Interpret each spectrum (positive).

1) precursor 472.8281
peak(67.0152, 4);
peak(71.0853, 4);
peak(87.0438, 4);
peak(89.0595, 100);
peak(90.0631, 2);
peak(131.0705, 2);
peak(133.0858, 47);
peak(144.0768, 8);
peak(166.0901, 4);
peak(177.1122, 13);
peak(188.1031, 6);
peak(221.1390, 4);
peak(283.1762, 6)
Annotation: Low-mass fragments fit 89.0595 C4H9O2+. No formula scored well. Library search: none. Eluted at 658 s.

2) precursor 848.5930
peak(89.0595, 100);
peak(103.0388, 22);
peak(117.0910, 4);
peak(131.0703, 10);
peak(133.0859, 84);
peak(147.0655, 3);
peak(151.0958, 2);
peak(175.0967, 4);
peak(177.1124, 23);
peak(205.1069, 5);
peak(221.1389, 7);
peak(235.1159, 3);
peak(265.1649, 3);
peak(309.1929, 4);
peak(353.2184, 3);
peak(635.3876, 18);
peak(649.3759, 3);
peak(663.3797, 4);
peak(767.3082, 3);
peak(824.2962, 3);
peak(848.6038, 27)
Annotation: Low-mass fragments fit 131.0703 C6H11O3+, 103.0388 C4H7O3+, 89.0595 C4H9O2+. No formula scored well. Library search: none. Eluted at 656 s.

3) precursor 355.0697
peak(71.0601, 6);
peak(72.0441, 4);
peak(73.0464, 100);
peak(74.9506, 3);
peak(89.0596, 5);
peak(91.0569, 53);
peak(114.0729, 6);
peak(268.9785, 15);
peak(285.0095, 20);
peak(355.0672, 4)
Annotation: Likely siloxane background ion. Eluted at 698 s.

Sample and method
Mass spectrometer: Orbitrap ID-X
Run type: blank
Method: Orbitrap ID-X LC-MS/MS
Dataset: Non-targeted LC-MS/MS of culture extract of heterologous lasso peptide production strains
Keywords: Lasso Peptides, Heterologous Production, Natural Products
